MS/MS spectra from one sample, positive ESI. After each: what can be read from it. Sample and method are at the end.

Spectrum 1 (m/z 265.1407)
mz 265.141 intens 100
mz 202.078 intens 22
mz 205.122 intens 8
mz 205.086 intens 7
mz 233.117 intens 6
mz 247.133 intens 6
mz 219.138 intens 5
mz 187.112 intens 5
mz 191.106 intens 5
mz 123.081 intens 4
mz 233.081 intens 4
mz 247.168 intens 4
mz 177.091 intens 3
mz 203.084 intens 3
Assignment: Best ion formula, uncertain: C13H22NaO4+. This ion alone may not settle the call. RT = 7.1 min

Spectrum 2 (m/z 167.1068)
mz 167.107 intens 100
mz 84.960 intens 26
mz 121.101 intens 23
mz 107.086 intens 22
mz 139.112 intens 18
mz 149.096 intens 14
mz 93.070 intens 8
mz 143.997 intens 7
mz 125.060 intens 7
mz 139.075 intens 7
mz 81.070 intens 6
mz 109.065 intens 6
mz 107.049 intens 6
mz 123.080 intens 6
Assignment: Ion formula C10H15O2+; adduct and structure open. Confidence 1.00. RT = 7.2 min

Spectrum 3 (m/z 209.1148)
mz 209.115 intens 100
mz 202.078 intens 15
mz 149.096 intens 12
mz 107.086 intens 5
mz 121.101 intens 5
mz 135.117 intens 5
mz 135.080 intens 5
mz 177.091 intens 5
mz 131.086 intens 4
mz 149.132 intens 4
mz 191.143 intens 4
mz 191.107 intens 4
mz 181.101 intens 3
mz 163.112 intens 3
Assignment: Peaks explained: 149.096 C10H13O+, 135.117 C10H15+, 121.101 C9H13+, 107.086 C8H11+. C10H18NaO3+; most likely C10H18O3 as [M+Na]+. No structure assigned. Confidence 0.73. RT = 7.2 min

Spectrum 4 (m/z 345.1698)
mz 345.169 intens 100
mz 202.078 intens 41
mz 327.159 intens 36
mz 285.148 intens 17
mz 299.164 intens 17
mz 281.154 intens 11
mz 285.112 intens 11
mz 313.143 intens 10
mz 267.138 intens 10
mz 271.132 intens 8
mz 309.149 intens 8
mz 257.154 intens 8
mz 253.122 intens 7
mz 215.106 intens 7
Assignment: Assigned ions: 327.159 C20H23O4+, 299.164 C19H23O3+, 285.148 C18H21O3+. Ion formula C20H25O5+; adduct and structure open. Confidence 1.00. RT = 7.2 min

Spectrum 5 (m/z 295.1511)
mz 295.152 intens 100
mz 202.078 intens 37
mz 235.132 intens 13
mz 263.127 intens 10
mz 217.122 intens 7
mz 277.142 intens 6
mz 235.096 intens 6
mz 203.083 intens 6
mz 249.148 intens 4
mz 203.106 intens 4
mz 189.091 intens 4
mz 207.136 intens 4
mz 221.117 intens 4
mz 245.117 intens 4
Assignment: Best ion formula, uncertain: C14H24NaO5+. This spectrum alone may not be enough to confirm it. RT = 7.0 min

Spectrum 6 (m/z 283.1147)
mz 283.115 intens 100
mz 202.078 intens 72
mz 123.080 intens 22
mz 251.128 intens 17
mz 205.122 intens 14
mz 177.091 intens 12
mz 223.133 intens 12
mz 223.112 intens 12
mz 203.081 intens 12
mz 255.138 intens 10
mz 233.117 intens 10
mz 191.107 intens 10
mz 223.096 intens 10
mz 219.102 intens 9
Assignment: Reads as calcium adduct ion (CaC12H23N2OS+). Confidence 0.54. RT = 7.1 min

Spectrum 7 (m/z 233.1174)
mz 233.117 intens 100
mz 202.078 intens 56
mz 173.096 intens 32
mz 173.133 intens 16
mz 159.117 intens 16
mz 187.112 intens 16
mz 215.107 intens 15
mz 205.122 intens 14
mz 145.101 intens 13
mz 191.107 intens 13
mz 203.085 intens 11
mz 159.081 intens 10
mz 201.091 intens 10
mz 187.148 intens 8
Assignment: Peaks explained: 173.096 C12H13O+, 159.117 C12H15+. Ion formula C14H17O3+; adduct and structure open. Confidence 0.99. RT = 7.2 min

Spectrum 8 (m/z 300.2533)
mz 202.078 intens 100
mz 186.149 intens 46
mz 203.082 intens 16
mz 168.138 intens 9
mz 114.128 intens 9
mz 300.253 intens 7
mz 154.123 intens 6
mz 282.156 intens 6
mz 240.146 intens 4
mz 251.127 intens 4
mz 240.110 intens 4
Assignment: Ion formula C17H34NO3+; adduct and structure open. A better scan would help confirm this. RT = 7.2 min

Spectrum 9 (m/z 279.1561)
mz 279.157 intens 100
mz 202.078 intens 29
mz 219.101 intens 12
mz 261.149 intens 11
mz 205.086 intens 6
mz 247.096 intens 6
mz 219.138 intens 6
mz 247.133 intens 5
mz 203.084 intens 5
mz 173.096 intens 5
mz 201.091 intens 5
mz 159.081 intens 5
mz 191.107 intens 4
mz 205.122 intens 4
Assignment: Best ion formula, uncertain: C14H24NaO4+. This ion alone may not settle the call. RT = 7.2 min

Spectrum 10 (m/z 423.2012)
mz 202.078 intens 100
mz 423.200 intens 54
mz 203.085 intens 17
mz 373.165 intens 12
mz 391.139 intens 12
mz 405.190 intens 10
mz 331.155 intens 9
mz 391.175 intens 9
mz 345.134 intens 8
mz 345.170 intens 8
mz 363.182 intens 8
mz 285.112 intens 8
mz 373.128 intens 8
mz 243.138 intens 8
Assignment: Fragment formulas: 405.190 C22H29O7+, 373.165 C21H25O6+. Best ion formula, uncertain: C22H31O8+. Confidence 0.81. RT = 7.3 min

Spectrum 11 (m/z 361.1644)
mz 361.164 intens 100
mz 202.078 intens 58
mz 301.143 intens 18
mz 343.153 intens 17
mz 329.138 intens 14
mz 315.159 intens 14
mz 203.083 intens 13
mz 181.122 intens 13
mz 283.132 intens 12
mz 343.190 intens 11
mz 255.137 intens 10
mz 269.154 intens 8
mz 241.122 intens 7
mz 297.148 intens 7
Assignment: Peaks explained: 343.153 C20H23O5+, 329.138 C19H21O5+, 315.159 C19H23O4+, 301.143 C18H21O4+, 283.132 C18H19O3+, 181.122 C11H17O2+. C20H25O6+; most likely C20H24O6 as [M+H]+. No structure assigned. Confidence 0.85. RT = 7.3 min

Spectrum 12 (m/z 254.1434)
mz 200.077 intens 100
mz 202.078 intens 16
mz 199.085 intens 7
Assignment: Ion formula C11H20N5S+; adduct and structure open. A better scan would help confirm this. Some main peaks are unassigned, so the spectrum may be mixed. RT = 7.0 min

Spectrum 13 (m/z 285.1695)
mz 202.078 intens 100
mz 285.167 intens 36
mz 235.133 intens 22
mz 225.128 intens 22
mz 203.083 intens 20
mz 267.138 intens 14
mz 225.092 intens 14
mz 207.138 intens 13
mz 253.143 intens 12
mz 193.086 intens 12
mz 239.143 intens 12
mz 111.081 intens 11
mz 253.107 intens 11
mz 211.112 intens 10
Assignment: Peaks explained: 253.143 C14H21O4+, 235.133 C14H19O3+, 207.138 C13H19O2+. Best ion formula, uncertain: C15H25O5+. RT = 7.3 min

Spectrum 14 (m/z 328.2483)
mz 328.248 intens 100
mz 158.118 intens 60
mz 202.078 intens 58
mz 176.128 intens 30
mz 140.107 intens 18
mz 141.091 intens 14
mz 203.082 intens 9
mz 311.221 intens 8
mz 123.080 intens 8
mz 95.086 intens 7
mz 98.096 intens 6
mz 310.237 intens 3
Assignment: Main product ions: 176.128 C8H18NO3+, 158.118 C8H16NO2+, 140.107 C8H14NO+. Likely CC(C)CC1NC(=O)CCCCCCCC(C)OC(=O)CC1O or a close isomer (C18H33NO4, [M+H]+). Confidence 0.70. RT = 7.4 min

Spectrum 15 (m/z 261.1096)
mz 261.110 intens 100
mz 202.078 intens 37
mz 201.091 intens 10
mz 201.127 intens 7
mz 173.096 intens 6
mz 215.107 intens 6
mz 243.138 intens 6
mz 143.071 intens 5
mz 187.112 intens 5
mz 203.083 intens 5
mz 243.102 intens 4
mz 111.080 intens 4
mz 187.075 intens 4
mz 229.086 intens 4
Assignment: Ion formula C13H18NaO4+; adduct and structure open. This ion alone may not settle the call. RT = 7.1 min

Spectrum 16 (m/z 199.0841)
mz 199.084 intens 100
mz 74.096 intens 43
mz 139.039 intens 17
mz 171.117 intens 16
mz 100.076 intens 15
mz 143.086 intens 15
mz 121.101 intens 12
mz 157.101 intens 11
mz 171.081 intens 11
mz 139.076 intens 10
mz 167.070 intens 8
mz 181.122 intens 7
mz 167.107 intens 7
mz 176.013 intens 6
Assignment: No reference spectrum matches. Formula: undetermined. By mass alone: 139.039 C7H7O3+, 100.076 C5H10NO+, 74.096 C4H12N+. RT = 7.0 min

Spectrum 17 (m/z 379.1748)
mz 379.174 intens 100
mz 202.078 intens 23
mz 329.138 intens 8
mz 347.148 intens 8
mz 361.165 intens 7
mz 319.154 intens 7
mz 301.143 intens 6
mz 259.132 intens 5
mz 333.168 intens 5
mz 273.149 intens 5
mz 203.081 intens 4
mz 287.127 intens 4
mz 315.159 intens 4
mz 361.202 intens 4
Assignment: Assigned ions: 361.165 C20H25O6+, 329.138 C19H21O5+. C20H27O7+; most likely C20H26O7 as [M+H]+. No structure assigned. Confidence 0.87. RT = 7.1 min

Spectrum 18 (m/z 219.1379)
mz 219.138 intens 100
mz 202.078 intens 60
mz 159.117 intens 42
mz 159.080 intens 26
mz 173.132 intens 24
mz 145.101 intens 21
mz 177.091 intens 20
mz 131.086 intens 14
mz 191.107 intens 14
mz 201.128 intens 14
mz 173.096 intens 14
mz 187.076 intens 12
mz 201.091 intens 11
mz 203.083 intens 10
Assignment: Assigned ions: 173.132 C13H17+, 159.117 C12H15+, 159.080 C11H11O+. Ion formula C14H19O2+; adduct and structure open. Confidence 1.00. RT = 7.3 min

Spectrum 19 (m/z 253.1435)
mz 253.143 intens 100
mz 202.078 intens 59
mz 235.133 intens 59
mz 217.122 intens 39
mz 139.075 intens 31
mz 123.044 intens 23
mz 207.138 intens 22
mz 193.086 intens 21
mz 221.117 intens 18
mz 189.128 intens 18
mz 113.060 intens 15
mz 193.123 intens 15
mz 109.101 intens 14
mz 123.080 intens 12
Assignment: Ion formula C14H21O4+; adduct and structure open. Confidence 1.00. RT = 7.2 min

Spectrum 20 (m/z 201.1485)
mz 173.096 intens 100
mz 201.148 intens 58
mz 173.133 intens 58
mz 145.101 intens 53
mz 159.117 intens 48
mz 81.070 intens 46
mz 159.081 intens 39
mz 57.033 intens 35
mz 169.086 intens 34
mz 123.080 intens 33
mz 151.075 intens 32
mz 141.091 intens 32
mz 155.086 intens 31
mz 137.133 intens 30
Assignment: Assigned ions: 141.091 C8H13O2+, 81.070 C6H9+, 57.033 C3H5O+. Best ion formula, uncertain: C11H21O3+. RT = 7.0 min

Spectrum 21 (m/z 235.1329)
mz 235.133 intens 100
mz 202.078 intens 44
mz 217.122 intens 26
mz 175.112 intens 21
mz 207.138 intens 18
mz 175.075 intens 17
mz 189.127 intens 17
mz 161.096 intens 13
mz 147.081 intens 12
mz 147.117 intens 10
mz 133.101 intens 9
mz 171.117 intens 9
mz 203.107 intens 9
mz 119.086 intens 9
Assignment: Peaks explained: 217.122 C14H17O2+, 207.138 C13H19O2+, 175.112 C12H15O+, 175.075 C11H11O2+. C14H19O3+; most likely C14H18O3 as [M+H]+. No structure assigned. Confidence 0.71. RT = 7.3 min

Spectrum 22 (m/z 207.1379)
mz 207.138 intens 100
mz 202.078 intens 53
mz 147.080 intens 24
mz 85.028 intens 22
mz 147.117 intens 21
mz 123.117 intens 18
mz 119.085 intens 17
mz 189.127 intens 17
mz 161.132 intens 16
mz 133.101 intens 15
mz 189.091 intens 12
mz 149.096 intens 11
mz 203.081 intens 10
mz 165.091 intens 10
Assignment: Main product ions: 189.127 C13H17O+, 147.117 C11H15+, 147.080 C10H11O+, 123.117 C9H15+, 119.085 C9H11+, 85.028 C4H5O2+. Ion formula C13H19O2+; adduct and structure open. Confidence 0.99. RT = 7.0 min

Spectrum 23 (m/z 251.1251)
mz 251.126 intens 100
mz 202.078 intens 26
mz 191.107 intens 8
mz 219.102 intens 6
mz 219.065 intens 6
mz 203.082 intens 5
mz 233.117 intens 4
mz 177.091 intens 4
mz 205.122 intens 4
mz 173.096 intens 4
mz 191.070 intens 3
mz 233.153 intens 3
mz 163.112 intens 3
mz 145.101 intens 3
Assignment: Best ion formula, uncertain: C12H20NaO4+. This ion alone may not settle the call. RT = 7.0 min

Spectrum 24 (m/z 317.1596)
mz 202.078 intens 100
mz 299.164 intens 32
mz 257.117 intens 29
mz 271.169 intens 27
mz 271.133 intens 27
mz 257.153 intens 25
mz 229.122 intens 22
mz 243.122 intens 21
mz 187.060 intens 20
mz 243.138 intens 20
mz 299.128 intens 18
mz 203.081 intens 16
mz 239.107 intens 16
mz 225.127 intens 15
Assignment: Reads as calcium adduct ion (CaC10H28N3O4Na+). Confidence 0.50. RT = 7.2 min

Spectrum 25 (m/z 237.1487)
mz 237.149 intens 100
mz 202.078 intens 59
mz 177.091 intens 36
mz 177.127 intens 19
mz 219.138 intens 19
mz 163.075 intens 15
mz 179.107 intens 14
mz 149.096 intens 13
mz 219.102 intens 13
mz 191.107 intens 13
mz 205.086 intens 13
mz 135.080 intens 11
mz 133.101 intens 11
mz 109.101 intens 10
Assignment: Main product ions: 219.138 C14H19O2+, 177.127 C12H17O+, 177.091 C11H13O2+, 163.075 C10H11O2+. C14H21O3+; most likely C14H20O3 as [M+H]+. No structure assigned. Confidence 0.84. RT = 7.2 min

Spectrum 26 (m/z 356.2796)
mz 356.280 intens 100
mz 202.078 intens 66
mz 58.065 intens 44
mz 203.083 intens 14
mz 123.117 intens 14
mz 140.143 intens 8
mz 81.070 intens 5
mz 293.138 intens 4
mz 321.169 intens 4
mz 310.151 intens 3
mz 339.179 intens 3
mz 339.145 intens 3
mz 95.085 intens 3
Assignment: Main product ions: 123.117 C9H15+, 58.065 C3H8N+. Best ion formula, uncertain: C20H38NO4+. RT = 7.1 min

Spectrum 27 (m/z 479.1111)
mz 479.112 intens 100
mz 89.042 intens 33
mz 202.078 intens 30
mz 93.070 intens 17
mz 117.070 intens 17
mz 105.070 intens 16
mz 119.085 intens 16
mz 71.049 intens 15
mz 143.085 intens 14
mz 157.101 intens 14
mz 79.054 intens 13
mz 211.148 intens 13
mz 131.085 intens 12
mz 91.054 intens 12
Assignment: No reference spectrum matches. Candidate ion formulas, none certain: C21H23N2O9S+ 0.19. By mass alone: 117.070 C9H9+, 105.070 C8H9+, 93.070 C7H9+. RT = 7.4 min

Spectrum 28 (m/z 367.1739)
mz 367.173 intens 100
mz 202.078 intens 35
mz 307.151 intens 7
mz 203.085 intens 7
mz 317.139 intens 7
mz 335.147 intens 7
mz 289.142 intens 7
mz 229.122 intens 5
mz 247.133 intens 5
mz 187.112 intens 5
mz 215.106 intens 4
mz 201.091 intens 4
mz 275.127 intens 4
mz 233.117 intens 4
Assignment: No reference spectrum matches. Formula: undetermined. Losses from the precursor: CH4O to 335.147. RT = 7.3 min

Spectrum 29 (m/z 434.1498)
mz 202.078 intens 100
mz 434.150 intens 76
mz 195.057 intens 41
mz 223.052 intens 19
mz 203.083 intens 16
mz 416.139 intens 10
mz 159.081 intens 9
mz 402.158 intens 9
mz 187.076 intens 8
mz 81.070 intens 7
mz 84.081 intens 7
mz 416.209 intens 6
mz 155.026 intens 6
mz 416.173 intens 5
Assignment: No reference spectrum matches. Candidate ion formulas, none certain: C20H30Cl2NO5+ 0.12. By mass alone: 84.081 C5H10N+, 81.070 C6H9+. RT = 7.1 min

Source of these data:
Listed for the study as a whole: Synechococcus, environmental samples
Instrument: Orbitrap Exploris 480
Study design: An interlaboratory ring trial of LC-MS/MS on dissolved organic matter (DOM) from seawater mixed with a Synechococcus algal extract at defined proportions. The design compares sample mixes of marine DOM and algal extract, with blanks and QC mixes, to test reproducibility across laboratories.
Preparation in this study: Seawater DOM extracted by PPL SPE, mixed with Synechococcus methanol extract, redissolved in 50% methanol. Hypersil Gold C18 column, water/acetonitrile with 0.1% formic acid gradient, Orbitrap Exploris 480, HESI positive mode, MS2 DDA.
Sample: material: DOM extract with low algal extract (5 ug); method: Pos mode, MS2, Orbitrap Exploris 480, C18
Study: DOM Interlab Ring Trial LCMS - Lab 26
